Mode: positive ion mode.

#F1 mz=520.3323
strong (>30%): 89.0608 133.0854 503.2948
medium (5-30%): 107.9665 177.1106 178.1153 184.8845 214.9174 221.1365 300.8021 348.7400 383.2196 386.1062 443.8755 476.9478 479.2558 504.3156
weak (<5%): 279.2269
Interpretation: Likely undecaethylene glycol, OCCOCCOCCOCCOCCOCCOCCOCCOCCOCCOCCO (C22H46O12, [M+NH4]+). Observed at 25.9 min.

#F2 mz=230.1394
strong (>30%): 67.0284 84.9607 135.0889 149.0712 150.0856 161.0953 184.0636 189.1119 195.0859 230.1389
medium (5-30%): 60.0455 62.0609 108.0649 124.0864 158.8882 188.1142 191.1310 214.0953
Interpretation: Best ion formula, uncertain: C12H16N5+. This spectrum alone may not be enough to confirm it. Some main peaks are unassigned, so the spectrum may be mixed. Observed at 25.7 min.

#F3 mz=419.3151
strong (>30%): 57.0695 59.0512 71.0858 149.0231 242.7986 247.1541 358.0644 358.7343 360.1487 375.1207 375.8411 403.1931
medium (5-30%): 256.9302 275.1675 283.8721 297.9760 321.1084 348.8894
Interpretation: Likely formula C26H42O4 ([M+H]+, ion C26H43O4+). Some main peaks are unassigned, so the spectrum may be mixed. Observed at 25.9 min.

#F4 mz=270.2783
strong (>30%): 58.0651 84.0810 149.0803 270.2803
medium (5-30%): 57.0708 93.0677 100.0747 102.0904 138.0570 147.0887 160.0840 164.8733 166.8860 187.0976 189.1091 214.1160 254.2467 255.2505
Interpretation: Best ion formula, uncertain: C17H36NO+. A better scan would help confirm this. Observed at 25.7 min.

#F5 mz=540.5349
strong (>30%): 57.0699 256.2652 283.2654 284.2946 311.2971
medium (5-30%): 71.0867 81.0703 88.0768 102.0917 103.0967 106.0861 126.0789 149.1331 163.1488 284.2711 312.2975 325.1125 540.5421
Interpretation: Ion formula C34H70NO3+; adduct and structure open. A better scan would help confirm this. Observed at 25.5 min.

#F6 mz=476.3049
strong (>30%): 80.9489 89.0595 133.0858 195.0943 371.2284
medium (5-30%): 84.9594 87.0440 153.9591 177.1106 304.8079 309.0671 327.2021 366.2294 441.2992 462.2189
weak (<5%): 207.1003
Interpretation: Best ion formula, uncertain: C20H46NO11+. A better scan would help confirm this. Observed at 25.8 min.

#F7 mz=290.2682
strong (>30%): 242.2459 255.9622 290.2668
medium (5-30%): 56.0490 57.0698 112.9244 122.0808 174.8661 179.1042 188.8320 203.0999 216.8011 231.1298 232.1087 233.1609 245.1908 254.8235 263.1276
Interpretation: Fragments with one fitting formula: 122.0808 C4H12NO3+, 57.0698 C4H9+, 56.0490 C3H6N+. Observed at 26.0 min.

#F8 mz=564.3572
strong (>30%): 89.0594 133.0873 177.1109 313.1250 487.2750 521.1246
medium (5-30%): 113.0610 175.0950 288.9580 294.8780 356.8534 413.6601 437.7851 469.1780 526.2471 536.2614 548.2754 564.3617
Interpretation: [M+NH4]+ of C24H50O13; best candidate, uncertain: dodecaethylene glycol, OCCOCCOCCOCCOCCOCCOCCOCCOCCOCCOCCOCCO. Observed at 26.0 min.

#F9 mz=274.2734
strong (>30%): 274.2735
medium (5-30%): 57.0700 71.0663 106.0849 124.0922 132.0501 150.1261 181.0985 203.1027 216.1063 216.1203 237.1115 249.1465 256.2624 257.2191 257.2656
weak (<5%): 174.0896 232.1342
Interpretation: Ion formula C16H36NO2+; adduct and structure open. Observed at 25.3 min.

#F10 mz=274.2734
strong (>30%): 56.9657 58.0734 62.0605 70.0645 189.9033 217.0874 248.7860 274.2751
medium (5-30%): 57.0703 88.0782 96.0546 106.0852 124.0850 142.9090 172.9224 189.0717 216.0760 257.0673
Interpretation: Best ion formula, uncertain: C16H36NO2+. Some main peaks are unassigned, so the spectrum may be mixed. Observed at 25.8 min.

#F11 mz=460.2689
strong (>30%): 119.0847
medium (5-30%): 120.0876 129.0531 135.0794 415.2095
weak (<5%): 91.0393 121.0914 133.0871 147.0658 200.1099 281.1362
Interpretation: Best ion formula, uncertain: C26H38NO6+. A better scan would help confirm this. Observed at 25.5 min.
Peaks: 91.0393 C3H7O3+; 119.0847 C9H11+; 135.0794 C9H11O+

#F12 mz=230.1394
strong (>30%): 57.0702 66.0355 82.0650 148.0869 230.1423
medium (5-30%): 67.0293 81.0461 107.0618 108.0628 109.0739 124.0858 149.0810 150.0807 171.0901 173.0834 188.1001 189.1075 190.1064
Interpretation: Fragments with one fitting formula: 149.0810 C6H13O4+, 148.0869 C8H10N3+, 82.0650 C5H8N+, 67.0293 C3H3N2+, 57.0702 C4H9+. Observed at 25.4 min.

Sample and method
Sample origin: Tolypocladium inflatum
Acquired on: 6545 Q-TOF LC/MS
Preparation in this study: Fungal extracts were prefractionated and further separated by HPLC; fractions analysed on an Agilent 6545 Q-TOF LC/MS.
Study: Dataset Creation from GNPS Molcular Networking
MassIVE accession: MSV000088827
